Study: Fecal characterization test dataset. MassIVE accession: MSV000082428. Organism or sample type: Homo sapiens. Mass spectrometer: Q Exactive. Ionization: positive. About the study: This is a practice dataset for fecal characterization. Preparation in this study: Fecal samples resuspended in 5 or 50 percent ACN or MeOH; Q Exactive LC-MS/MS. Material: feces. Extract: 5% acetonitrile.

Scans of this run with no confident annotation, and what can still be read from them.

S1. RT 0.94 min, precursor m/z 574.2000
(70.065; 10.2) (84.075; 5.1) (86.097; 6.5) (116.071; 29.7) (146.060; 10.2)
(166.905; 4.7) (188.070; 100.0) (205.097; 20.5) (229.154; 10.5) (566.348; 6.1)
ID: Low-mass fragments fit 116.071 C5H10NO2+, 86.097 C5H12N+, 70.065 C4H8N+.

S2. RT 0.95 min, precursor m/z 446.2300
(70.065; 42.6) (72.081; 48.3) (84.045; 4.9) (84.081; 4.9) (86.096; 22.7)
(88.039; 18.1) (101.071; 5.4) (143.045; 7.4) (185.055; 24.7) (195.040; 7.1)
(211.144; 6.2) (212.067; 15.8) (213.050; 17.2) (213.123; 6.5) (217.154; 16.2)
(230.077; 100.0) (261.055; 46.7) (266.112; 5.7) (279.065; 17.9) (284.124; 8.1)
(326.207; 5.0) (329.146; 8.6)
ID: Low-mass fragments fit 143.045 C5H7N2O3+, 101.071 C4H9N2O+, 88.039 C3H6NO2+, 86.096 C5H12N+, 72.081 C4H10N+, 70.065 C4H8N+. Often a marker: 86.096 (leucine or isoleucine immonium), 70.065 (proline immonium); isomers are possible.

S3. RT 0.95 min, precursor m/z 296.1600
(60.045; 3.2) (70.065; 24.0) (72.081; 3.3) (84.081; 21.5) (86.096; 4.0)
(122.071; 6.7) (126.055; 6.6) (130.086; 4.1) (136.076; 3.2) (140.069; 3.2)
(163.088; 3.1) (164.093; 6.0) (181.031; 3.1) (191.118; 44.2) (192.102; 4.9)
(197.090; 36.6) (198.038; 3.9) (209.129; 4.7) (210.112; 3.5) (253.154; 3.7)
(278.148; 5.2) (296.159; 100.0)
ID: Low-mass fragments fit 164.093 C7H10N5+, 136.076 C8H10NO+, 130.086 C6H12NO2+, 126.055 C6H8NO2+, 122.071 C6H8N3+, 86.096 C5H12N+, 84.081 C5H10N+, 72.081 C4H10N+, 70.065 C4H8N+, 60.045 C2H6NO+. Often a marker: 84.081 (lysine or pipecolate immonium), 70.065 (proline immonium); isomers are possible.

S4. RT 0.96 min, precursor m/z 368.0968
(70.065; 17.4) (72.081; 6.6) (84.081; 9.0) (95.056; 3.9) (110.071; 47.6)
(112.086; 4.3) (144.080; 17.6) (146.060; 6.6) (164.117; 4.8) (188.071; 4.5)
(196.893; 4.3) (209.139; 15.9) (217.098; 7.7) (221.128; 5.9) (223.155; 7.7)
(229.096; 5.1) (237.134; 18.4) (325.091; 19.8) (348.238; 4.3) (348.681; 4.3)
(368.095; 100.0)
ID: Mass differences fit HNCO to 325.091. Low-mass fragments fit 144.080 C10H10N+, 112.086 C5H10N3+, 110.071 C5H8N3+, 84.081 C5H10N+, 72.081 C4H10N+, 70.065 C4H8N+. Often a marker: 110.071 (histidine immonium), 84.081 (lysine or pipecolate immonium), 70.065 (proline immonium); isomers are possible.

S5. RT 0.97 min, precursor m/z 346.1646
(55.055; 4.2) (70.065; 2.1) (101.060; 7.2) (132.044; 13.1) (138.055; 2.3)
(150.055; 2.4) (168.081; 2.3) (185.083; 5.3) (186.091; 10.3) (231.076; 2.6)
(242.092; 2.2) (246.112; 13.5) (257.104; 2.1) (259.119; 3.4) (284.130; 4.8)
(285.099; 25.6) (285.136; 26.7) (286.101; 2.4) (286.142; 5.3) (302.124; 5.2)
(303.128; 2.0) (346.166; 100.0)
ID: Candidate ion formulas, none certain: C19H24NO5+, score 0.90. Assuming C19H24NO5+: peaks explained: 246.112 C14H16NO3+, 186.091 C12H12NO+, 168.081 C12H10N+, 150.055 C8H8NO2+, 138.055 C7H8NO2+, 132.044 C8H6NO+, 101.060 C5H9O2+, 70.065 C4H8N+, 55.055 C4H7+.

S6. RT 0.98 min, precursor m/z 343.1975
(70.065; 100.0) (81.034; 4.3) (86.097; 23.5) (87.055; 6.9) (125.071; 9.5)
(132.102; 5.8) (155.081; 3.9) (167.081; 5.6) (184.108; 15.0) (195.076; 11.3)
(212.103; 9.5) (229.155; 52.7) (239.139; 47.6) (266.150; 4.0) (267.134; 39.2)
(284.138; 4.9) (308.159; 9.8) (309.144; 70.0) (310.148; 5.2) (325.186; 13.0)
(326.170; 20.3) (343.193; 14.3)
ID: Tentatively Asn-Pro-Ile, CCC(C)C(NC(=O)C1CCCN1C(=O)C(N)CC(N)=O)C(=O)O or a related isomer (C15H26N4O5, [M+H]+).
Peak assignments: 326.170: C15H24N3O5+ (loss of NH3) | 325.186: C15H25N4O4+ (loss of H2O) | 308.159: C15H22N3O4+ (loss of H2O + NH3) | 267.134: C13H19N2O4+ (loss of C2H8N2O) | 266.150: C13H20N3O3+ (loss of C2H7NO2) | 239.139: C12H19N2O3+ | 229.155: C11H21N2O3+ | 212.103: C9H14N3O3+ | 195.076: C9H11N2O3+ | 184.108: C8H14N3O2+ | 167.081: C8H11N2O2+ | 132.102: C6H14NO2+ | 125.071: C6H9N2O+ | 87.055: C3H7N2O+ | 86.097: C5H12N+ | 81.034: C5H5O+ | 70.065: C4H8N+
Structure candidates for C15H26N4O5 [M+H]+, most likely first: Asn-Pro-Ile, CCC(C)C(NC(=O)C1CCCN1C(=O)C(N)CC(N)=O)C(=O)O, p=0.14 | Asn-Pro-Leu, CC(C)CC(NC(=O)C1CCCN1C(=O)C(N)CC(N)=O)C(=O)O, p=0.08 | not listed, p=0.78

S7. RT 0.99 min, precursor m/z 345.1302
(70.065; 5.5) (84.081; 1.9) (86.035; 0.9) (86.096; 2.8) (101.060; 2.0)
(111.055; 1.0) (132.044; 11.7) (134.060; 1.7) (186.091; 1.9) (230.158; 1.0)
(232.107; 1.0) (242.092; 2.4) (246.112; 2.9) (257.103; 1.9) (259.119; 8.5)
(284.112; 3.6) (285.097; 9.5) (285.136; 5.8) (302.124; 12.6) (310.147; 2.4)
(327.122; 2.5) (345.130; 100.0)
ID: Likely calcium adduct ion: CaC11H26N2O6Na+.

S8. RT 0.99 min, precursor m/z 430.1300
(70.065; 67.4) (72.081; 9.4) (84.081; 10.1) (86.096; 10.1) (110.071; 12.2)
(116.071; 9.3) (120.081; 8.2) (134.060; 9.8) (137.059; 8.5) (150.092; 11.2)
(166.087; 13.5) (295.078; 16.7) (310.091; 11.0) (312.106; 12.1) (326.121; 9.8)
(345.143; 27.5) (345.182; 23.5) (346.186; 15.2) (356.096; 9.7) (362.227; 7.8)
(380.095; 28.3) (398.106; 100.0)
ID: Likely formula C16H25NO11 ([M+Na]+, ion C16H25NNaO11+). A better scan would help confirm this.
Peak assignments: 398.106: C15H21NNaO10+ (loss of CH4O) | 326.121: C13H21NNaO7+ | 295.078: C12H16NaO7+ | 166.087: C9H12NO2+ | 150.092: C9H12NO+ | 137.059: C8H9O2+ | 134.060: C8H8NO+ | 120.081: C8H10N+ | 116.071: C5H10NO2+ | 86.096: C5H12N+ | 84.081: C5H10N+ | 72.081: C4H10N+ | 70.065: C4H8N+

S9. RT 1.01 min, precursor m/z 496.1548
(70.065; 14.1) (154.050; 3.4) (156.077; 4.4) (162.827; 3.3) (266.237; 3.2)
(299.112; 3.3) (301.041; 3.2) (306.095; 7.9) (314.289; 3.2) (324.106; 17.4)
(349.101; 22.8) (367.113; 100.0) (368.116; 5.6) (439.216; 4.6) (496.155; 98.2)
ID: Tentatively Folinic acid, Nc1nc(=O)c2c([nH]1)NCC(CNc1ccc(C(=O)NC(CCC(=O)O)C(=O)O)cc1)N2C=O (C20H23N7O7, [M+Na]+).
Peak assignments: 496.155: C20H23N7NaO7+ precursor | 367.113: C15H16N6NaO4+ | 156.077: C6H10N3O2+ | 70.065: C4H8N+
Structure candidates for C20H23N7O7 [M+Na]+, most likely first: Folinic acid, Nc1nc(=O)c2c([nH]1)NCC(CNc1ccc(C(=O)NC(CCC(=O)O)C(=O)O)cc1)N2C=O, p=0.54 | 10-Formyltetrahydrofolate, Nc1nc2c(c(=O)[nH]1)NC(CN(C=O)c1ccc(C(=O)NC(CCC(=O)O)C(=O)O)cc1)CN2, p=0.15 | CN1C(=O)c2nc(N)nc(=O)n2CC1CNc1ccc(C(=O)NC(CCC(=O)O)C(=O)O)cc1, p=0.09 | Nc1nc(O)c2c(n1)NC(CNc1ccc(C(=O)NC(CCC(=O)O)C(=O)O)cc1)CN2C=O, p=0.05 | not listed, p=0.17

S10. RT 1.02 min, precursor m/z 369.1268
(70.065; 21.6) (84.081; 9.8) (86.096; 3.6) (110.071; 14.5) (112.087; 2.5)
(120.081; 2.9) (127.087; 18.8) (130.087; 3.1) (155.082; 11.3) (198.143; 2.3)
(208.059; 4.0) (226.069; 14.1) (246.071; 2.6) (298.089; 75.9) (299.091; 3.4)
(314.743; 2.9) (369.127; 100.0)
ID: Likely formula C14H22N2O8 ([M+Na]+, ion C14H22N2NaO8+).
Peak assignments: 369.127: C14H22N2NaO8+ precursor | 298.089: C11H17NNaO7+ (loss of C3H5NO) | 226.069: C8H13NNaO5+ | 155.082: C7H11N2O2+ | 130.087: C6H12NO2+ | 127.087: C6H11N2O+ | 86.096: C5H12N+ | 84.081: C5H10N+ | 70.065: C4H8N+
Structure candidates for C14H22N2O8 [M+Na]+, most likely first: (anNAM)-A, CC(=O)NC1C2OCC(O2)C(O)C1OC(C)C(=O)NC(C)C(=O)O (in silico), p=0.17 | not listed, p=0.83

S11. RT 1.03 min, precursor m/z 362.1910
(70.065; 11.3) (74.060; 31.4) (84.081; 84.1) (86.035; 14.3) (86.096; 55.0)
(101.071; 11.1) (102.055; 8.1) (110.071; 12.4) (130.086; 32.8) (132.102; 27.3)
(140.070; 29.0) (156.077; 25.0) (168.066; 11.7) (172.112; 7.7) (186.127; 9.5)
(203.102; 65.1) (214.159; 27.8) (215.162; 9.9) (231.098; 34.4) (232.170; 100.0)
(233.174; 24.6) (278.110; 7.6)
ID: Likely formula C15H27N3O7 ([M+H]+, ion C15H28N3O7+). A better scan would help confirm this.
Peak assignments: 231.098: C9H15N2O5+ | 203.102: C8H15N2O4+ | 186.127: C13H16N+ | 172.112: C12H14N+ | 168.066: C8H10NO3+ | 156.077: C6H10N3O2+ | 140.070: C7H10NO2+ | 132.102: C6H14NO2+ | 130.086: C6H12NO2+ | 110.071: C5H8N3+ | 102.055: C4H8NO2+ | 101.071: C4H9N2O+ | 86.096: C5H12N+ | 84.081: C5H10N+ | 74.060: C3H8NO+ | 70.065: C4H8N+
Structure candidates for C15H27N3O7 [M+H]+, most likely first: Thr-Glu-Leu, CC(C)CC(NC(=O)C(CCC(=O)O)NC(=O)C(N)C(C)O)C(=O)O, p=0.18 | Thr-Glu-Ile, CCC(C)C(NC(=O)C(CCC(=O)O)NC(=O)C(N)C(C)O)C(=O)O, p=0.07 | not listed, p=0.75

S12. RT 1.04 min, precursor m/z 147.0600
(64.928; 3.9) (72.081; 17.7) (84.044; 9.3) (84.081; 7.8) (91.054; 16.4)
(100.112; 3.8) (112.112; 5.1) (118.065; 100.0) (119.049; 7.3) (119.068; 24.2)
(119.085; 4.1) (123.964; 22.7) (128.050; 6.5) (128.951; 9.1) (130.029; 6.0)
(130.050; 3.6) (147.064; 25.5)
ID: Low-mass fragments fit 84.081 C5H10N+, 84.044 C4H6NO+, 72.081 C4H10N+.

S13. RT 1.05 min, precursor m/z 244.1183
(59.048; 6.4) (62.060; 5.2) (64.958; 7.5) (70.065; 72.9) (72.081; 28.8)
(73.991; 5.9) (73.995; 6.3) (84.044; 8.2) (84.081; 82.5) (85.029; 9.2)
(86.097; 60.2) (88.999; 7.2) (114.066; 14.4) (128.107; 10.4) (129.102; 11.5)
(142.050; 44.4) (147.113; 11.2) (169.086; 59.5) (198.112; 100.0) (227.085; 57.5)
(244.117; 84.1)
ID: Candidate ion formulas, none certain: C11H18NO5+, score 0.42. Mass differences fit CH2O2 to 198.112, C2H5NO2 to 169.086. Low-mass fragments fit 169.086 C9H13O3+, 142.050 C6H8NO3+, 128.107 C7H14NO+, 114.066 C4H8N3O+, 86.097 C5H12N+, 85.029 C4H5O2+, 84.081 C5H10N+, 84.044 C4H6NO+, 72.081 C4H10N+, 70.065 C4H8N+, 62.060 C2H8NO+. Often a marker: 86.097 (leucine or isoleucine immonium), 84.081 (lysine or pipecolate immonium), 70.065 (proline immonium); isomers are possible.

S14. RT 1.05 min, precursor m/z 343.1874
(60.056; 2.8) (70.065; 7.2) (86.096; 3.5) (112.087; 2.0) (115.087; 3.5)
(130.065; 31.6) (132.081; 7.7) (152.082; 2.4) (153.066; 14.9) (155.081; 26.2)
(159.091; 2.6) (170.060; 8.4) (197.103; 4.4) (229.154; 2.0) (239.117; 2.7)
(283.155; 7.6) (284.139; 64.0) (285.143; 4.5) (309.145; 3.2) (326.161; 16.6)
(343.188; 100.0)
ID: Tentatively NC(N)=NCCCC1NC(=O)C(Cc2c[nH]c3ccccc23)NC1=O or a related isomer (C17H22N6O2, [M+H]+).
Peak assignments: 343.188: C17H23N6O2+ precursor | 326.161: C17H20N5O2+ (loss of NH3) | 309.145: C16H17N6O+ (loss of CH6O) | 284.139: C16H18N3O2+ (loss of CH5N3) | 283.155: C16H19N4O+ (loss of CH4N2O) | 239.117: C15H15N2O+ | 197.103: C8H13N4O2+ | 170.060: C11H8NO+ | 159.091: C10H11N2+ | 155.081: C7H11N2O2+ | 153.066: C7H9N2O2+ | 132.081: C9H10N+ | 130.065: C9H8N+ | 115.087: C5H11N2O+ | 86.096: C5H12N+ | 70.065: C4H8N+
Structure candidates for C17H22N6O2 [M+H]+, most likely first: NC(N)=NCCCC1NC(=O)C(Cc2c[nH]c3ccccc23)NC1=O, p=0.55 | not listed, p=0.45

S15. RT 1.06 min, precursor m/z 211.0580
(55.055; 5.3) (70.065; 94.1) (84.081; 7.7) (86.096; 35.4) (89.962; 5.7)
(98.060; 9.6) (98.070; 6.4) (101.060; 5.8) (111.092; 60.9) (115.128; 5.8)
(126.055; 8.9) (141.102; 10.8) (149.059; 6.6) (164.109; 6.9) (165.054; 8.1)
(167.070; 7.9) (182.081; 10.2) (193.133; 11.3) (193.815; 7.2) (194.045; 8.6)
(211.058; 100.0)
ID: Low-mass fragments fit 101.060 C5H9O2+.

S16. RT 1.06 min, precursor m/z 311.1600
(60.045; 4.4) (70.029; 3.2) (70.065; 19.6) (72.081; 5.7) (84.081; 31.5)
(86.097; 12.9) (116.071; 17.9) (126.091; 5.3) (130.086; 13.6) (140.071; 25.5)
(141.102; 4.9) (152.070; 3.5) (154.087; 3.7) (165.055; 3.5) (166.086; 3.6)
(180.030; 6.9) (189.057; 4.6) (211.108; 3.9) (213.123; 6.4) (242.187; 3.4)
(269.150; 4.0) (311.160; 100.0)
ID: Tentative composition C15H23N2O5+.
Peak assignments: 311.160: C15H23N2O5+ precursor | 269.150: C13H21N2O4+ (loss of C2H2O) | 213.123: C10H17N2O3+ (loss of C5H6O2) | 211.108: C10H15N2O3+ | 180.030: C8H6NO4+ | 166.086: C9H12NO2+ | 165.055: C9H9O3+ | 154.087: C8H12NO2+ | 152.070: C8H10NO2+ | 141.102: C7H13N2O+ | 140.071: C7H10NO2+ | 130.086: C6H12NO2+ | 126.091: C7H12NO+ | 116.071: C5H10NO2+ | 86.097: C5H12N+ | 84.081: C5H10N+ | 72.081: C4H10N+ | 70.065: C4H8N+ | 70.029: C3H4NO+ | 60.045: C2H6NO+

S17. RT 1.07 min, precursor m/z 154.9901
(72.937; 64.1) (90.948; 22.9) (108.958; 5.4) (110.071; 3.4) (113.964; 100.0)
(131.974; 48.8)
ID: Reads as inorganic or metal-containing ion.

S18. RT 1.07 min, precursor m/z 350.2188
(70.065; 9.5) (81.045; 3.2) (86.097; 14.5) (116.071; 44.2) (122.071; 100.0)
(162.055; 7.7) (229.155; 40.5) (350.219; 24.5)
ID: Candidate ion formulas, none certain: C17H28N5O3+, score 0.08. Low-mass fragments fit 122.071 C6H8N3+, 116.071 C5H10NO2+, 86.097 C5H12N+, 70.065 C4H8N+.

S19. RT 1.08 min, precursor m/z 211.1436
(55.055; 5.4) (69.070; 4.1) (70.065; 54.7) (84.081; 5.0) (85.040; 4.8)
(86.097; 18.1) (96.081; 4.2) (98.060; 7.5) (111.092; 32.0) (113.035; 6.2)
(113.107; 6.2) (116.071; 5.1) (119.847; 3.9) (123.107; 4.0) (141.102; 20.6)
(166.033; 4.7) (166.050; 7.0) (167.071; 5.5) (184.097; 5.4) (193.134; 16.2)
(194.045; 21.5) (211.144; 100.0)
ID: Likely formula C11H18N2O2 ([M+H]+, ion C11H19N2O2+).
Peak assignments: 211.144: C11H19N2O2+ precursor | 193.134: C11H17N2O+ (loss of H2O) | 141.102: C7H13N2O+ (loss of C4H6O) | 116.071: C5H10NO2+ (loss of C6H9N) | 113.107: C6H13N2+ (loss of C5H6O2) | 113.035: C4H5N2O2+ (loss of C7H14) | 111.092: C6H11N2+ | 98.060: C5H8NO+ | 96.081: C6H10N+ | 86.097: C5H12N+ | 85.040: C3H5N2O+ | 84.081: C5H10N+ | 70.065: C4H8N+ | 69.070: C5H9+ | 55.055: C4H7+
Structure candidates for C11H18N2O2 [M+H]+, most likely first: Cyclo(proline-leucine), CC(C)CC1NC(=O)C2CCCN2C1=O, p=0.15 | 3-(2-methylpropyl)-6-propan-2-ylidenepiperazine-2,5-dione, CC(C)=C1NC(=O)C(CC(C)C)NC1=O, p=0.03 | not listed, p=0.82

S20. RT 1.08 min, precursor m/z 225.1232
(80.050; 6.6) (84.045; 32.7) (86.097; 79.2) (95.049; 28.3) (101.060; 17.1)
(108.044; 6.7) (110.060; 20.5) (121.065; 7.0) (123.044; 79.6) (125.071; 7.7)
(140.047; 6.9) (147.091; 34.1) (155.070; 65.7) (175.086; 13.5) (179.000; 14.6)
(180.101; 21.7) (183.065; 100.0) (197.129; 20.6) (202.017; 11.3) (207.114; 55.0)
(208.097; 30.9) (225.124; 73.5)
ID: Composition C11H17N2O3+; not identified further.
Peak assignments: 225.124: C11H17N2O3+ precursor | 208.097: C11H14NO3+ (loss of NH3) | 197.129: C10H17N2O2+ (loss of CO) | 180.101: C10H14NO2+ (loss of CH3NO) | 175.086: C10H11N2O+ (loss of CH6O2) | 155.070: C8H11O3+ (loss of C3H6N2) | 147.091: C9H11N2+ (loss of C2H6O3) | 125.071: C6H9N2O+ | 123.044: C7H7O2+ | 121.065: C8H9O+ | 110.060: C6H8NO+ | 108.044: C6H6NO+ | 101.060: C5H9O2+ | 95.049: C6H7O+ | 86.097: C5H12N+ | 84.045: C4H6NO+ | 80.050: C5H6N+

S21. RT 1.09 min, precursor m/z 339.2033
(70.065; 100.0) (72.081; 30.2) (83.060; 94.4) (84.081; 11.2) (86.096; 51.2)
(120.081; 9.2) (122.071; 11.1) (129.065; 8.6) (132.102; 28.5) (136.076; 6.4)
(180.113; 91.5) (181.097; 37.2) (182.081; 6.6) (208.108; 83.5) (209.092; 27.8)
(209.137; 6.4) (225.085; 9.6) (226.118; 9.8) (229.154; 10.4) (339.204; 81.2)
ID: Tentative composition C16H27N4O4+. Another ion of the same compound would help confirm this.
Peak assignments: 339.204: C16H27N4O4+ precursor | 229.154: C11H21N2O3+ | 226.118: C10H16N3O3+ | 209.092: C10H13N2O3+ | 208.108: C10H14N3O2+ | 182.081: C9H12NO3+ | 181.097: C9H13N2O2+ | 180.113: C9H14N3O+ | 136.076: C8H10NO+ | 132.102: C6H14NO2+ | 129.065: C5H9N2O2+ | 122.071: C6H8N3+ | 120.081: C8H10N+ | 86.096: C5H12N+ | 84.081: C5H10N+ | 83.060: C4H7N2+ | 72.081: C4H10N+ | 70.065: C4H8N+

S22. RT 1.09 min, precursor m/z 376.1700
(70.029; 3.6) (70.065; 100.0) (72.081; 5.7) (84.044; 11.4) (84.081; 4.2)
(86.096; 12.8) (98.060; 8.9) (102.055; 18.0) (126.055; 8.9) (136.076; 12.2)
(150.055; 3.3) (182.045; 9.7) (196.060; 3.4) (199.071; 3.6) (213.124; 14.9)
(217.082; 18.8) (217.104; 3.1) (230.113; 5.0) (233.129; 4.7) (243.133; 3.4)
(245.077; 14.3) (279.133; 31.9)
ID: Tentative composition C15H26N3O8+. A better scan would help confirm this.
Peak assignments: 279.133: C14H19N2O4+ (loss of CH7NO4) | 245.077: C9H13N2O6+ | 233.129: C13H17N2O2+ | 230.113: C9H16N3O4+ | 217.082: C8H13N2O5+ | 213.124: C10H17N2O3+ | 182.045: C8H8NO4+ | 136.076: C8H10NO+ | 126.055: C6H8NO2+ | 102.055: C4H8NO2+ | 98.060: C5H8NO+ | 86.096: C5H12N+ | 84.081: C5H10N+ | 84.044: C4H6NO+ | 72.081: C4H10N+ | 70.065: C4H8N+
Structure candidates for C15H25N3O8 [M+H]+, most likely first: Asp-Glu-Ile, CCC(C)C(NC(=O)C(CCC(=O)O)NC(=O)C(N)CC(=O)O)C(=O)O, p=0.06 | Asp-Glu-Leu, CC(C)CC(NC(=O)C(CCC(=O)O)NC(=O)C(N)CC(=O)O)C(=O)O, p=0.05 | not listed, p=0.89
